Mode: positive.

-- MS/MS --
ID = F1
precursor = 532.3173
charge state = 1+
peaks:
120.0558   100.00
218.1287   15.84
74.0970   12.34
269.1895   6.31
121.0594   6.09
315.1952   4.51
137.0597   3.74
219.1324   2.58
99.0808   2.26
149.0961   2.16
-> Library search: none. No formula scored well. Low-mass fragments fit 120.0558 C6H6N3+, 74.0970 C4H12N+. RT = 333 s

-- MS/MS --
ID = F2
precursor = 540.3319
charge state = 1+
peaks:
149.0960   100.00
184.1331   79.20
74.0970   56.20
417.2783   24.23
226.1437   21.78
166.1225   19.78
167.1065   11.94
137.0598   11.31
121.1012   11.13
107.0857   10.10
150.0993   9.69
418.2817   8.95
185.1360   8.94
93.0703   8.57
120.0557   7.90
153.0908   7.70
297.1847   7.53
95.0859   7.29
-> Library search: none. No formula scored well. Low-mass fragments fit 120.0557 C6H6N3+, 107.0857 C8H11+, 95.0859 C7H11+, 93.0703 C7H9+, 74.0970 C4H12N+. RT = 334 s

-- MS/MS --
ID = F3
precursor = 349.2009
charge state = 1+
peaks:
74.0970   100.00
257.1896   62.26
285.1841   58.54
159.1169   55.47
107.0859   45.12 <C8H11+>
349.2007   42.60 <C20H29O5+ (precursor)>
171.1169   39.99 <C13H15+>
121.1014   39.82
321.0762   38.16
109.1016   38.06 <C8H13+>
173.1327   36.01 <C13H17+>
331.1903   34.81 <C20H27O4+>
119.0859   34.77 <C9H11+>
95.0861   34.25 <C7H11+>
303.1953   31.81 <C19H27O3+>
93.0704   31.40 <C7H9+>
81.0705   31.03 <C6H9+>
105.0703   29.08 <C8H9+>
-> Likely formula C20H28O5 ([M+H]+, ion C20H29O5+). Estimated probability 0.80. RT = 337 s

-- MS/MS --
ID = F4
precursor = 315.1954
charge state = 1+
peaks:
147.0804   100.00
315.1948   65.72 <C20H27O3+ (precursor)>
187.1117   47.56 <C13H15O+>
269.1891   42.63
161.0960   37.38 <C11H13O+>
163.1116   32.71 <C11H15O+>
109.1014   24.43 <C8H13+>
107.0858   23.55 <C8H11+>
95.0860   23.35 <C7H11+>
121.1013   22.49
251.1788   22.24
137.0597   21.97 <C8H9O2+>
149.0962   20.89
133.1012   20.83
145.1011   20.76
81.0704   19.98 <C6H9+>
131.0856   19.91
119.0857   19.35 <C9H11+>
-> Likely formula C20H26O3 ([M+H]+, ion C20H27O3+). Class: Prenol lipids. Estimated probability 0.70. RT = 337 s

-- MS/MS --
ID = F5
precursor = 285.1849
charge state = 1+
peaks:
285.1839   100.00 <C19H25O2+ (precursor)>
241.1215   87.50
133.1013   81.05
225.1273   72.75 <C16H17O+>
95.0860   72.07 <C7H11+>
81.0705   66.89 <C6H9+>
149.0962   64.31
159.0804   61.04 <C11H11O+>
241.1577   60.01
120.0558   57.13
107.0859   53.22 <C8H11+>
171.1169   53.08 <C13H15+>
93.0704   52.29 <C7H9+>
197.1322   51.86 <C15H17+>
161.0595   51.76 <C10H9O2+>
119.0858   49.83 <C9H11+>
157.1011   49.41 <C12H13+>
213.1273   48.07 <C15H17O+>
-> Composition C19H25O2+; not identified further. Estimated probability 0.97. RT = 337 s

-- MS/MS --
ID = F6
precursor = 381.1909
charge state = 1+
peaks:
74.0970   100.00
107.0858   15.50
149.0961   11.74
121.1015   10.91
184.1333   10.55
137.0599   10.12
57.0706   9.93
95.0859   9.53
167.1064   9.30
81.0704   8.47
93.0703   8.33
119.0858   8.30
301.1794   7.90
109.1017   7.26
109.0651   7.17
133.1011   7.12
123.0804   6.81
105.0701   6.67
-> Likely formula C20H28O7 ([M+H]+, ion C20H29O7+). Much of the strong signal is not assigned to this ion. RT = 338 s

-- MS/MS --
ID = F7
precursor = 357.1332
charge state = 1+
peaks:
137.0597   100.00 <C8H9O2+>
74.0970   31.59
151.0389   29.30 <C8H7O3+>
175.0751   11.15 <C11H11O2+>
138.0631   9.14
107.0859   8.75 <C8H11+>
147.0806   8.09
95.0860   7.35 <C7H11+>
253.1950   6.79
299.2008   6.47
93.0704   6.45 <C7H9+>
357.1313   6.40 <C20H21O6+ (precursor)>
189.0909   6.27 <C12H13O2+>
133.1011   5.78
203.0703   5.68 <C12H11O3+>
121.1012   5.67
253.1589   5.54
81.0705   5.50 <C6H9+>
-> Likely formula C20H20O6 ([M+H]+, ion C20H21O6+). Estimated probability 0.73. RT = 339 s.
Possible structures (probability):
Pluviatilol, COc1cc(C2OCC3C(c4ccc5c(c4)OCO5)OCC23)ccc1O as [M+H]+ (24%)
6-hydroxypinoresinol, COc1cc(C2OCC3C2COC3(O)c2ccc(O)c(OC)c2)ccc1O as [M+H-H2O]+ (9%)
something else (67%)

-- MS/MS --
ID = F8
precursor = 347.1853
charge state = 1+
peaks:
347.1851   100.00 <C20H27O5+ (precursor)>
74.0970   86.67
301.1790   72.27
283.1687   59.28
285.1850   55.52 <C19H25O2+>
107.0858   54.49 <C8H11+>
203.1064   49.34 <C13H15O2+>
159.1169   46.85
149.0961   37.23
329.1743   36.04
171.1166   33.81 <C13H15+>
175.1117   32.69 <C12H15O+>
121.1014   32.52
303.1953   31.27 <C19H27O3+>
133.1011   31.15
105.0702   31.05 <C8H9+>
81.0704   30.86 <C6H9+>
93.0704   30.62 <C7H9+>
-> Composition C20H27O5+; not identified further. Estimated probability 1.00. RT = 339 s

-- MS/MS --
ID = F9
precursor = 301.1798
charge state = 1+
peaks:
255.1738   100.00
109.1014   87.26 <C8H13+>
120.0557   85.69
131.0855   74.85
301.1790   70.65 <C19H25O3+ (precursor)>
147.1167   56.05 <C11H15+>
173.0960   50.63 <C12H13O+>
95.0859   43.70 <C7H11+>
117.0700   40.23 <C9H9+>
199.1116   39.67 <C14H15O+>
193.1220   36.94 <C12H17O2+>
195.0802   33.62
157.1012   33.50 <C12H13+>
143.0853   33.11 <C11H11+>
159.0804   32.45 <C11H11O+>
81.0704   30.30 <C6H9+>
121.1012   28.81
107.0858   27.81 <C8H11+>
-> Likely formula C19H24O3 ([M+H]+, ion C19H25O3+). Estimated probability 0.83. RT = 339 s.
Possible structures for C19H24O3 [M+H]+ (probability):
Angustanoic acid G, CC(=O)c1ccc2c(c1)CCC1C(C)(C(=O)O)CCCC21C (32%)
something else (68%)

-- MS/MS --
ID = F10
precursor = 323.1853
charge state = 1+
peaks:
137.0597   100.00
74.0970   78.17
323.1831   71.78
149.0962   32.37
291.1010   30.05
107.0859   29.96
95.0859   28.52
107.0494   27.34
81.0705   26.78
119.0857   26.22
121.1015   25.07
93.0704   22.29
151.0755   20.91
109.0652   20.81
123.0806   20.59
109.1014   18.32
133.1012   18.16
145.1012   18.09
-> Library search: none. No formula scored well. Low-mass fragments fit 119.0857 C9H11+, 109.1014 C8H13+, 109.0652 C7H9O+, 107.0859 C8H11+, 107.0494 C7H7O+, 95.0859 C7H11+, 93.0704 C7H9+, 81.0705 C6H9+, 74.0970 C4H12N+. RT = 340 s

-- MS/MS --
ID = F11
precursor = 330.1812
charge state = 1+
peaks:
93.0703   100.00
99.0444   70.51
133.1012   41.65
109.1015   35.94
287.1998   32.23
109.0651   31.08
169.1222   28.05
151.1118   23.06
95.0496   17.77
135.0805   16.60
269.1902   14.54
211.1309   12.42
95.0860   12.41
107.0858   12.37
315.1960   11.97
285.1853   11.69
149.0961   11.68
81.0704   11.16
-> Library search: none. Tentative formulas, best first: C18H24N3O3+ 0.57. If right, neutral C18H23N3O3, [M+H]+. If C18H24N3O3+: peaks explained: 169.1222 C10H17O2+, 151.1118 C10H15O+, 109.1015 C8H13+, 109.0651 C7H9O+, 107.0858 C8H11+, 99.0444 C5H7O2+, 95.0860 C7H11+, 95.0496 C6H7O+, 93.0703 C7H9+, 81.0704 C6H9+. RT = 341 s

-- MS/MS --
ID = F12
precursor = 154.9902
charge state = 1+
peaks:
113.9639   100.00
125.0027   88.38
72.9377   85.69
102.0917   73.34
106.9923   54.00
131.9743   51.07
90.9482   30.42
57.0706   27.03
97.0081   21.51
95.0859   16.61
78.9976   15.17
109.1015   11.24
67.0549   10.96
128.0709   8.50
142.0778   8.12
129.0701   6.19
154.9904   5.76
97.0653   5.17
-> Likely iron adduct ion: FeC4H7N2O+. Estimated probability 0.90. RT = 341 s

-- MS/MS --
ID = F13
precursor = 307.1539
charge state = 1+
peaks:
307.1535   100.00 <C17H23O5+ (precursor)>
261.1483   81.15 <C16H21O3+>
107.0858   46.68 <C8H11+>
109.1016   36.57 <C8H13+>
215.1430   33.79 <C15H19O+>
81.0704   30.93 <C6H9+>
243.1378   29.71 <C16H19O2+>
93.0704   28.76 <C7H9+>
95.0860   27.78 <C7H11+>
119.0857   26.83 <C9H11+>
145.1012   26.81
159.1168   26.66
74.0971   26.64
121.1015   26.27
133.1012   25.83
105.0702   24.19 <C8H9+>
175.1118   23.61 <C12H15O+>
197.1324   22.88 <C15H17+>
-> Likely formula C17H22O5 ([M+H]+, ion C17H23O5+). Estimated probability 0.73. RT = 341 s.
Possible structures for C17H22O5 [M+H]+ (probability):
Tenulin, CC1CC2OC(=O)C3(C)C2C(OC3(C)O)C2(C)C(=O)C=CC12 (12%)
CC1CCC23C4C(=O)OC2(C1)OC1OC(=O)C4C1(C)C3(C)C (7%)
CC(C)(C)C1C2OC(=O)C1C1(C)CC3OC34C(=O)OC2C14C (6%)
something else (75%)

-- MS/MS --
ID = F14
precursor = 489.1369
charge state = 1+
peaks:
74.0970   100.00
137.0598   38.48 <C8H9O2+>
107.0495   23.71 <C7H7O+>
120.0559   21.02
151.0389   19.90 <C8H7O3+>
149.0962   17.27
279.1018   16.77 <C18H15O3+>
107.0860   14.77 <C8H11+>
147.0441   14.20 <C9H7O2+>
95.0859   12.20 <C7H11+>
121.1014   12.15
93.0705   11.83 <C7H9+>
175.0751   11.51 <C11H11O2+>
119.0859   10.71 <C9H11+>
57.0705   10.19 <C4H9+>
109.0652   9.73 <C7H9O+>
307.0949   9.38 <C17H16NaO4+>
95.0496   9.23 <C6H7O+>
-> Ion formula probably C22H26NaO11+. Estimated probability 0.56. RT = 341 s

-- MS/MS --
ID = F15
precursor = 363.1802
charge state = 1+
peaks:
74.0970   100.00
107.0858   48.75 <C8H11+>
317.1747   27.54 <C19H25O4+>
301.1792   26.90
167.1066   24.77 <C10H15O2+>
95.0859   24.71 <C7H11+>
119.0856   24.43 <C9H11+>
149.0962   24.35
109.1015   24.00 <C8H13+>
121.1013   23.14
299.1632   22.17
93.0704   21.81 <C7H9+>
109.0650   20.02 <C7H9O+>
145.1012   19.18
133.1011   18.81
271.1686   18.24
135.0804   18.10
121.0650   18.01 <C8H9O+>
-> Composition C20H27O6+; not identified further. Estimated probability 1.00. RT = 342 s

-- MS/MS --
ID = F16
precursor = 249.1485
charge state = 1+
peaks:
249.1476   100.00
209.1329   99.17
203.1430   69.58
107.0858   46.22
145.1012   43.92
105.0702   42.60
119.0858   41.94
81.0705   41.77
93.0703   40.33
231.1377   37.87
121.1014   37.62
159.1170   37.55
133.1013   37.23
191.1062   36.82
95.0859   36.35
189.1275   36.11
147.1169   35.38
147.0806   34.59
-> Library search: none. No formula scored well. Neutral losses: H2O to 231.1377, CH2O2 to 203.1430, C2H4O2 to 189.1275. Low-mass fragments fit 147.1169 C11H15+, 119.0858 C9H11+, 107.0858 C8H11+, 105.0702 C8H9+, 95.0859 C7H11+, 93.0703 C7H9+, 81.0705 C6H9+. RT = 342 s

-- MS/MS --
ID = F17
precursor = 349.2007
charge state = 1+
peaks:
271.2049   100.00
74.0970   86.43
273.1843   70.85
107.0858   56.64 <C8H11+>
149.0960   52.88
349.2015   48.93 <C20H29O5+ (precursor)>
137.0961   45.07 <C9H13O+>
121.1013   44.82
285.1839   42.94
147.1167   42.87 <C11H15+>
95.0860   41.75 <C7H11+>
81.0704   40.89 <C6H9+>
119.0856   39.38 <C9H11+>
109.1015   38.45 <C8H13+>
159.1168   38.45
145.1013   33.76
93.0703   33.25 <C7H9+>
135.0805   33.13
-> Likely formula C20H28O5 ([M+H]+, ion C20H29O5+). Estimated probability 0.74. RT = 344 s

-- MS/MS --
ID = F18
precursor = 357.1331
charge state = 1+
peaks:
137.0597   100.00 <C8H9O2+>
74.0970   38.43
151.0389   30.18 <C8H7O3+>
175.0752   12.22 <C11H11O2+>
138.0632   9.22
107.0860   7.23 <C8H11+>
95.0860   6.12 <C7H11+>
189.0905   5.97 <C12H13O2+>
357.1306   5.82 <C20H21O6+ (precursor)>
93.0703   5.78 <C7H9+>
81.0705   5.51 <C6H9+>
327.1227   5.49 <C19H19O5+>
109.0652   5.12 <C7H9O+>
153.0546   4.91 <C8H9O3+>
203.0702   4.84 <C12H11O3+>
121.1015   4.57
149.0959   4.54
109.1013   4.36 <C8H13+>
-> Likely formula C20H20O6 ([M+H]+, ion C20H21O6+). Estimated probability 0.73. RT = 344 s.
Possible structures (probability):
Pluviatilol, COc1cc(C2OCC3C(c4ccc5c(c4)OCO5)OCC23)ccc1O as [M+H]+ (24%)
6-hydroxypinoresinol, COc1cc(C2OCC3C2COC3(O)c2ccc(O)c(OC)c2)ccc1O as [M+H-H2O]+ (9%)
something else (67%)

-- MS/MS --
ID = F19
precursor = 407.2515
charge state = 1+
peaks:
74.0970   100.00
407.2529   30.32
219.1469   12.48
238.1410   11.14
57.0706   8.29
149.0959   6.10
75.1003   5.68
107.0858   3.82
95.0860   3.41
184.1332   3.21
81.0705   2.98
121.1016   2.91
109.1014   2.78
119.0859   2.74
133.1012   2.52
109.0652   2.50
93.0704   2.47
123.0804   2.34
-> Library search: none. No formula scored well. Low-mass fragments fit 74.0970 C4H12N+. RT = 345 s

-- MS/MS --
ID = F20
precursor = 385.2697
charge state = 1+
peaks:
74.0970   100.00 <C4H12N+>
198.1488   98.14 <C11H20NO2+>
170.1174   25.24 <C9H16NO2+>
135.1168   18.20 <C10H15+>
107.0859   17.74 <C8H11+>
152.1434   15.15 <C10H18N+>
184.1335   14.12 <C10H18NO2+>
69.0705   13.27 <C5H9+>
137.0599   12.93 <C8H9O2+>
199.1518   12.82
93.0704   12.55 <C7H9+>
95.0859   12.45 <C7H11+>
215.1752   11.63 <C11H23N2O2+>
121.1013   11.25
81.0705   11.20 <C6H9+>
133.1012   10.44
167.1064   10.36 <C10H15O2+>
57.0706   10.17 <C4H9+>
-> Ion formula probably C20H37N2O5+. Another ion of the same compound would help confirm this. Estimated probability 0.81. RT = 345 s

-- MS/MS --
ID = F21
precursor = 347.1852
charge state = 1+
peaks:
120.0556   100.00
73.0290   91.85 <C3H5O2+>
283.1686   63.23
347.1841   55.08 <C20H27O5+ (precursor)>
107.0858   51.03 <C8H11+>
74.0970   48.54
121.1013   48.00
301.1790   38.77
273.1842   38.09
149.0962   35.35
285.1847   34.33 <C19H25O2+>
93.0702   29.71 <C7H9+>
255.1743   28.96 <C18H23O+>
159.1167   28.05
329.1744   27.83
95.0859   25.61 <C7H11+>
81.0704   24.22 <C6H9+>
331.1902   23.69
-> Composition C20H27O5+; not identified further. Class: Prenol lipids. Estimated probability 1.00. RT = 345 s

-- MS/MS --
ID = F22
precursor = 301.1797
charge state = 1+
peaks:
120.0558   100.00
301.1794   36.06 <C19H25O3+ (precursor)>
121.1013   26.32
95.0859   25.39 <C7H11+>
107.0857   25.24 <C8H11+>
81.0704   23.23 <C6H9+>
286.1549   22.46
109.1013   20.74 <C8H13+>
93.0704   20.10 <C7H9+>
105.0701   19.86 <C8H9+>
255.1741   19.75 <C18H23O+>
119.0856   18.64 <C9H11+>
131.0857   17.87
149.0962   17.66
257.1533   17.59 <C17H21O2+>
147.0804   17.30
145.1013   16.96
133.1011   16.94
-> Composition C19H25O3+; not identified further. Estimated probability 1.00. RT = 347 s

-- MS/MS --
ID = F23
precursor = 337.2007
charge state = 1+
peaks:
74.0970   100.00
127.0755   52.49 <C7H11O2+>
107.0859   40.01 <C8H11+>
81.0704   35.01 <C6H9+>
121.1014   31.86
99.0809   31.23 <C6H11O+>
95.0860   27.27 <C7H11+>
93.0703   27.12 <C7H9+>
137.0598   26.76 <C8H9O2+>
109.1014   21.44 <C8H13+>
145.1014   20.80
119.0859   20.69 <C9H11+>
109.0650   20.57 <C7H9O+>
149.0961   19.98
105.0702   19.42 <C8H9+>
123.0807   19.30
133.1013   19.07
159.1166   18.98
-> Likely formula C19H28O5 ([M+H]+, ion C19H29O5+). Estimated probability 0.71. RT = 347 s

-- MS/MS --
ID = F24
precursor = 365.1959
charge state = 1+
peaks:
74.0970   100.00
107.0859   28.05 <C8H11+>
167.1065   17.96 <C10H15O2+>
365.1924   16.55 <C20H29O6+ (precursor)>
121.1013   16.46
95.0860   15.33 <C7H11+>
149.0963   14.39
133.1013   13.23
147.0442   13.16 <C9H7O2+>
71.0498   12.70 <C4H7O+>
93.0703   12.57 <C7H9+>
109.1015   12.38 <C8H13+>
105.0702   12.26 <C8H9+>
81.0704   11.75 <C6H9+>
199.1478   11.49 <C15H19+>
245.1528   10.93
145.1011   10.59
57.0706   10.58 <C4H9+>
-> Likely formula C20H28O6 ([M+H]+, ion C20H29O6+). Estimated probability 0.87. RT = 348 s

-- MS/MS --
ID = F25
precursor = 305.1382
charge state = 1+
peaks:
177.0546   100.00 <C10H9O3+>
305.1382   94.29 <C17H21O5+ (precursor)>
120.0558   32.28
203.0704   26.12 <C12H11O3+>
107.0858   25.34 <C8H11+>
189.0545   23.05 <C11H9O3+>
259.1329   18.36 <C16H19O3+>
215.1432   17.15 <C15H19O+>
93.0703   15.87 <C7H9+>
261.1484   15.81 <C16H21O3+>
81.0704   15.78 <C6H9+>
241.1223   15.42 <C16H17O2+>
95.0859   15.00 <C7H11+>
121.1013   14.28
133.1013   13.65
119.0858   13.33 <C9H11+>
105.0702   12.77 <C8H9+>
145.1012   12.41
-> Likely formula C17H20O5 ([M+H]+, ion C17H21O5+). Estimated probability 0.82. RT = 349 s.
Possible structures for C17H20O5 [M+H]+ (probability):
CC1(C(=O)O)CCCC2(C)c3ccc(O)c(O)c3C(=O)CC12 (in silico) (9%)
CC1(C(=O)O)CCCC2(C)c3cc(O)c(O)cc3C(=O)CC12 (in silico) (3%)
something else (88%)

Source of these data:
Source given for the study: environmental samples
Instrument: Q Exactive HF
Preparation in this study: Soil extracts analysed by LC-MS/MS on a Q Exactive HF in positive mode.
Material: forest soil
Setting: forest
Method: positive mode LC-MS/MS, Q Exactive HF
Data set: Tuebingen Forest Soil Meta-Metabolome
Keywords: Soil, Meta-Metabolome
